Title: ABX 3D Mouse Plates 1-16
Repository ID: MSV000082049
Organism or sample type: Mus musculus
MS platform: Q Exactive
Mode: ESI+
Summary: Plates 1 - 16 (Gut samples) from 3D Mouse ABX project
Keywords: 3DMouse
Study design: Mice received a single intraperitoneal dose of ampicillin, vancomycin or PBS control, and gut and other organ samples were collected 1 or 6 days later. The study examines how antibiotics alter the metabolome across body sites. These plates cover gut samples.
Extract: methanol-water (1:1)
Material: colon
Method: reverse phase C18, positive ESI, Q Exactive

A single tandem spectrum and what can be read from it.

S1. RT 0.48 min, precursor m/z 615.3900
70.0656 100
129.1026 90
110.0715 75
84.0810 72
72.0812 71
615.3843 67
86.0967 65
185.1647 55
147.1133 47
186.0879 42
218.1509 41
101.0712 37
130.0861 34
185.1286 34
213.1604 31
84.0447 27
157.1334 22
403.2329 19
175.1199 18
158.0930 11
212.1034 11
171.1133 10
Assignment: Fragments with one fitting formula: 171.1133 C8H15N2O2+, 158.0930 C6H12N3O2+, 147.1133 C6H15N2O2+, 130.0861 C6H12NO2+, 129.1026 C6H13N2O+, 110.0715 C5H8N3+, 101.0712 C4H9N2O+, 86.0967 C5H12N+, 84.0810 C5H10N+, 84.0447 C4H6NO+, 72.0812 C4H10N+, 70.0656 C4H8N+. No confident formula. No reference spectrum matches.
